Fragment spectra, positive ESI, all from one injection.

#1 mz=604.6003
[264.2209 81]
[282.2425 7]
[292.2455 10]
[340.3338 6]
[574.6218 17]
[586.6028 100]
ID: The ion is C40H78NO2+. A better scan would help confirm this. Some main peaks are unassigned, so the spectrum may be mixed. RT 3830 s.

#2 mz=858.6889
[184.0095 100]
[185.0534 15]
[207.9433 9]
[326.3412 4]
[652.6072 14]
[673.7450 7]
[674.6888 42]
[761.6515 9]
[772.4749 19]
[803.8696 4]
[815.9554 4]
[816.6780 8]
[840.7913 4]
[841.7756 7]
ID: Tentative composition C49H97NO8P+. A better scan would help confirm this. RT 3834 s.

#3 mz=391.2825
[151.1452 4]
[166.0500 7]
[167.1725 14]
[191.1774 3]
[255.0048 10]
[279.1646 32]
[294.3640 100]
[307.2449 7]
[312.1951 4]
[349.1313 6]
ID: Tentative composition C24H39O4+. A better scan would help confirm this. Some main peaks are unassigned, so the spectrum may be mixed. RT 3836 s.

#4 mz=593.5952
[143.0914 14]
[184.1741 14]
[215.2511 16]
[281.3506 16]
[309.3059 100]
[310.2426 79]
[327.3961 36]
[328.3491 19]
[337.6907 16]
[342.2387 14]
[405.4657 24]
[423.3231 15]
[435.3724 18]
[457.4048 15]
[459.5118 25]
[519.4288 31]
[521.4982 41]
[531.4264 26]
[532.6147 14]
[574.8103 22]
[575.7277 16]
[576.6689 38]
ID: The ion is C38H77N2O2+. A better scan would help confirm this. RT 3879 s.

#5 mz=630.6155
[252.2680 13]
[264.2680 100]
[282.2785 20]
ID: Tentatively the lipid Cer 42:2;O2 (C42H81NO3, [M+H-H2O]+). Estimated probability 0.51. RT 3828 s.
Peaks: 252.2680 C17H34N+; 264.2680 C18H34N+; 282.2785 C18H36NO+

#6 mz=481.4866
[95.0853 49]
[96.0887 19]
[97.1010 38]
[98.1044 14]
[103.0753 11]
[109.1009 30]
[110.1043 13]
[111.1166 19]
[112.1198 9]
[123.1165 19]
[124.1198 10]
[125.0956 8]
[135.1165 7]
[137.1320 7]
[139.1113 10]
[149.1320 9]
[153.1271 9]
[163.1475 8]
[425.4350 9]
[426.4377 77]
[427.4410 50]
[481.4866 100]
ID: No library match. No confident formula. By mass alone: 163.1475 C12H19+, 153.1271 C10H17O+, 149.1320 C11H17+, 139.1113 C9H15O+, 137.1320 C10H17+, 135.1165 C10H15+, 123.1165 C9H15+, 111.1166 C8H15+, 109.1009 C8H13+, 103.0753 C5H11O2+, 97.1010 C7H13+, 95.0853 C7H11+. RT 3832 s.

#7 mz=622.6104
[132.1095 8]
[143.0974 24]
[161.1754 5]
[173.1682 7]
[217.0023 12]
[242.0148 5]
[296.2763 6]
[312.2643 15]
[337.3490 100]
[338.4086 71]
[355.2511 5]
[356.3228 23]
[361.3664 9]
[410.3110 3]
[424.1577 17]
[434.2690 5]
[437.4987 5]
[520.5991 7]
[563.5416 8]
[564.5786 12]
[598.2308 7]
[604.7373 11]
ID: Tentative composition C40H80NO3+. A better scan would help confirm this. RT 3830 s.

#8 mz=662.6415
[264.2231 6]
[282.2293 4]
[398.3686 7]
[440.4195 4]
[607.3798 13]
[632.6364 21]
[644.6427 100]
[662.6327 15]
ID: The ion is C43H84NO3+. A better scan would help confirm this. Some main peaks are unassigned, so the spectrum may be mixed. RT 3834 s.

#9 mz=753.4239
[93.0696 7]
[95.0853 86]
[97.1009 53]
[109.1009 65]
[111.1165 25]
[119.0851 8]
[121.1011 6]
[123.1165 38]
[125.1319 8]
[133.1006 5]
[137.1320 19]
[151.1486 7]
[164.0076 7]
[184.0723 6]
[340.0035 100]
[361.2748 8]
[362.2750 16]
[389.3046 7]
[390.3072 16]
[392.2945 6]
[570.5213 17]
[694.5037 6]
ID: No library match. No confident formula. By mass alone: 151.1486 C11H19+, 137.1320 C10H17+, 125.1319 C9H17+, 123.1165 C9H15+, 121.1011 C9H13+, 119.0851 C9H11+, 111.1165 C8H15+, 109.1009 C8H13+, 97.1009 C7H13+, 95.0853 C7H11+, 93.0696 C7H9+. RT 3846 s.

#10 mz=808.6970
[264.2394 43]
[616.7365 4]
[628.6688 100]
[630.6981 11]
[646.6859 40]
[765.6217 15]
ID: The ion is C49H94NO7+. A better scan would help confirm this. RT 3865 s.

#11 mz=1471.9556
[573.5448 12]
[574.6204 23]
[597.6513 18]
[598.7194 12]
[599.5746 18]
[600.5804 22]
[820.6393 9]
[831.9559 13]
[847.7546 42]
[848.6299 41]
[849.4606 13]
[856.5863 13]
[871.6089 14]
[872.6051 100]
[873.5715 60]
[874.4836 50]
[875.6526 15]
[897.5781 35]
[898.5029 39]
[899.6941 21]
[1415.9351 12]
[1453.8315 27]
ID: Tentative composition C81H142NaO17P2+. A better scan would help confirm this. Some main peaks are unassigned, so the spectrum may be mixed. RT 3852 s.

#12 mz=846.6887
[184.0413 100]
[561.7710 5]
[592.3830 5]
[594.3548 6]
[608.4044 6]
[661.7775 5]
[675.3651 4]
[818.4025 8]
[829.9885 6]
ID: Tentative composition C48H97NO8P+. A better scan would help confirm this. RT 3878 s.

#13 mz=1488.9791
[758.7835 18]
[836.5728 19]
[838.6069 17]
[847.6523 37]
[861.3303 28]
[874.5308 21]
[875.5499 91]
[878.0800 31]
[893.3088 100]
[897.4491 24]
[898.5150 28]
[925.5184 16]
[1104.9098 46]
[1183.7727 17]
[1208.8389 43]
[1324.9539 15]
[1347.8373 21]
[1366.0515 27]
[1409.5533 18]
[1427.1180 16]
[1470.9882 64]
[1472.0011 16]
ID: Tentative composition C83H144NO17P2+. A better scan would help confirm this. Some main peaks are unassigned, so the spectrum may be mixed. RT 3845 s.

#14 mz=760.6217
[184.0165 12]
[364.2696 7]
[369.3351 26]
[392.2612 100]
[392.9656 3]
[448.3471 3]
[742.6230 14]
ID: The ion is C43H87NO7P+. A better scan would help confirm this. Estimated probability 0.98. RT 3869 s.
Peaks: 369.3351 C23H45O3+

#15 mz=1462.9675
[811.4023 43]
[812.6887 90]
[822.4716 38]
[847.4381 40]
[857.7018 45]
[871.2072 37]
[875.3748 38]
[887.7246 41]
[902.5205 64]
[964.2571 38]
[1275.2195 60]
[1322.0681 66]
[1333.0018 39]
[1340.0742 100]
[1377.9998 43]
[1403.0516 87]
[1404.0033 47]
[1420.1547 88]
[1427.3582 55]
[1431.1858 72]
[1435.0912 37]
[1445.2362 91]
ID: Tentative composition C81H142NO17P2+. Some main peaks are unassigned, so the spectrum may be mixed. RT 3840 s.

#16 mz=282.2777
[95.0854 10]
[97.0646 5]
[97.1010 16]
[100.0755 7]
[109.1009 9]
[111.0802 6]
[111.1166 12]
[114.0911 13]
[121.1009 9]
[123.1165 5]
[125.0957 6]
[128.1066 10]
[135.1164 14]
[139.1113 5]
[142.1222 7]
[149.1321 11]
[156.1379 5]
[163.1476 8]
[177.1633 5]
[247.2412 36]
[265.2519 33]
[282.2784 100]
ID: Tentatively the lipid FA 18:1 amide (C18H35NO, [M+H]+). Estimated probability 0.50. RT 3869 s.
Peaks: 95.0854 C7H11+; 97.0646 C6H9O+; 97.1010 C7H13+; 100.0755 C5H10NO+; 109.1009 C8H13+; 111.0802 C7H11O+; 111.1166 C8H15+; 114.0911 C6H12NO+; 121.1009 C9H13+; 123.1165 C9H15+; 125.0957 C8H13O+; 128.1066 C7H14NO+; 135.1164 C10H15+; 139.1113 C9H15O+; 142.1222 C8H16NO+; 149.1321 C11H17+; 156.1379 C9H18NO+; 247.2412 C18H31+ (loss of H2O + NH3); 265.2519 C18H33O+ (loss of NH3); 282.2784 C18H36NO+ (precursor)

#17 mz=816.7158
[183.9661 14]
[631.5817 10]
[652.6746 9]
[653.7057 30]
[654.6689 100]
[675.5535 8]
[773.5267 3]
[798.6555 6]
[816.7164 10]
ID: Tentative composition C48H96NO8+. The selected precursor is its M+2 isotope peak. Estimated probability 0.60. RT 3842 s.

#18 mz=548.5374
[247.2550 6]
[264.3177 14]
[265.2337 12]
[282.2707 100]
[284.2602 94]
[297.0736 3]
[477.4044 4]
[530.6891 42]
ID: The ion is C36H70NO2+. A better scan would help confirm this. RT 3875 s.

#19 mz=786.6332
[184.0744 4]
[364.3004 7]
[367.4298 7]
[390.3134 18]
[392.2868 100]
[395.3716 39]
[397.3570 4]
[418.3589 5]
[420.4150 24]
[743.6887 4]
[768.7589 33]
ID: Tentative composition C45H89NO7P+. RT 3873 s.

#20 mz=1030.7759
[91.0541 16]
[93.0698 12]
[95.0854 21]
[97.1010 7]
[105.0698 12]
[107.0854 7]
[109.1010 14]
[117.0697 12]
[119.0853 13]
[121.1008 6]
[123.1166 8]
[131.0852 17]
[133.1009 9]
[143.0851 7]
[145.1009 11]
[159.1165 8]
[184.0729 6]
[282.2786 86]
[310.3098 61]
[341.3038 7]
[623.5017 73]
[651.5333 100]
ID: Tentative composition C61H109NO9P+. A better scan would help confirm this. Estimated probability 0.70. RT 3856 s.
Ranked candidates for C61H108NO9P [M+H]+: CCC=CCC=CCC=CCCCCCCCCCC(=O)OCC(COP(=O)(O)OCCNC(=O)CCCCCCCCCCCCCCC)OC(=O)CCCCCCCCCC=CCC=CCC=CCC (6%); CCC=CCC=CCC=CCC=CCC=CCC=CCCCCCCCCCCCCCCCCC(=O)OCC(COP(=O)(O)OCCNC(=O)CCCCCCCCCCCCCCC)OC(=O)CCC (3%); CCC=CCC=CCC=CCCCCCCCCCC(=O)OC(COC(=O)CCCCCCC=CCC=CCC=CCCCCC)COP(=O)(O)OCCNC(=O)CCCCCCCCCCCCCCC (3%); other (88%)
Peaks: 91.0541 C7H7+; 93.0698 C7H9+; 95.0854 C7H11+; 97.1010 C7H13+; 105.0698 C8H9+; 107.0854 C8H11+; 109.1010 C8H13+; 117.0697 C9H9+; 119.0853 C9H11+; 121.1008 C9H13+; 123.1166 C9H15+; 131.0852 C10H11+; 133.1009 C10H13+; 143.0851 C11H11+; 145.1009 C11H13+; 159.1165 C12H15+; 184.0729 C5H15NO4P+; 282.2786 C18H36NO+; 310.3098 C20H40NO+; 341.3038 C21H41O3+

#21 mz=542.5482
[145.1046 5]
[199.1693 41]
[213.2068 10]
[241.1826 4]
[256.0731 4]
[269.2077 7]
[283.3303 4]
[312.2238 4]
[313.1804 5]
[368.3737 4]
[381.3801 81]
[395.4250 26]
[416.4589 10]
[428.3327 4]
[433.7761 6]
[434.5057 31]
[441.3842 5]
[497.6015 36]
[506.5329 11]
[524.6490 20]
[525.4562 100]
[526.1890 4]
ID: Tentative composition C34H72NO3+. Some main peaks are unassigned, so the spectrum may be mixed. RT 3829 s.

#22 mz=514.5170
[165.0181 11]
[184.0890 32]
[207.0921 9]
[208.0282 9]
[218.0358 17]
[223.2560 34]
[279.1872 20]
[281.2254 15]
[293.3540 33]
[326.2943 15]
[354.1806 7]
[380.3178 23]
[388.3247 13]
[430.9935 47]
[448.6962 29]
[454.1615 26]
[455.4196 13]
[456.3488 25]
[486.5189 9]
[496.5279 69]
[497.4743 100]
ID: Tentative composition C32H68NO3+. A better scan would help confirm this. RT 3829 s.

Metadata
Sample origin: Mus musculus
Mass spectrometer: LTQ Orbitrap Velos
Preparation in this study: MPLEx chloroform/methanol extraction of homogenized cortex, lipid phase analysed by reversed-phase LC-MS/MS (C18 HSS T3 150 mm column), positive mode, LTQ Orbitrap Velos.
This injection: treatment: West Nile virus E218A mutant; extract: MPLEx chloroform/methanol, lipid phase; time: 2 days; material: brain cortex; method: LC-MS/MS lipidomics, positive mode, C18 150 mm; strain: C57BL/6J
Dataset: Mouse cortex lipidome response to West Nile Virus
Tags: omics, lipidomics, WNV
MassIVE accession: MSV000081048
